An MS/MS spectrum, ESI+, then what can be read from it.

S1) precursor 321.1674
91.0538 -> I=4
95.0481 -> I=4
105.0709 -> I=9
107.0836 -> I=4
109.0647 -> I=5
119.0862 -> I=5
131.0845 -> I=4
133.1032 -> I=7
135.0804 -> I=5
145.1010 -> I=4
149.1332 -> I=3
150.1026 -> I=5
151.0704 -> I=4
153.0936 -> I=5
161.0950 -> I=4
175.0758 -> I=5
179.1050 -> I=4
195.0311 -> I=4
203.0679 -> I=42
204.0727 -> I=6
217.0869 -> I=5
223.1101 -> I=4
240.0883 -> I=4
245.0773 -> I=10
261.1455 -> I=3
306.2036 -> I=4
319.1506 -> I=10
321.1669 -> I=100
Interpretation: Ion formula probably C16H26NaO5+. RT = 4.9 min.
Annotated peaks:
- 91.0538 = C7H7+
- 105.0709 = C8H9+
- 109.0647 = C7H9O+
- 119.0862 = C9H11+
- 135.0804 = C9H11O+
- 145.1010 = C11H13+
- 149.1332 = C11H17+
- 161.0950 = C9H14NaO+
- 175.0758 = C11H11O2+
- 179.1050 = C9H16NaO2+
- 203.0679 = C10H12NaO3+
- 321.1669 = C16H26NaO5+ precursor
Structure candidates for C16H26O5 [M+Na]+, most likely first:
- Artemether, COC1OC2OC3(C)CCC4C(C)CCC(C1C)C24OO3 36%
- CCOC1CC2CCC(C)C3CCC4(C)OOC23C(O1)O4 5%
- none of these 59%

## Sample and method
Species: Homo sapiens
Mass spectrometer: maXis
Study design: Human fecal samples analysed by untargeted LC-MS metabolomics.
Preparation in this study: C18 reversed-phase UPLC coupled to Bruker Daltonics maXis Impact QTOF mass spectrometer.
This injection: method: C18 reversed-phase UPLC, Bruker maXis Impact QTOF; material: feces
Data set: ONR - Human- QTOF
MassIVE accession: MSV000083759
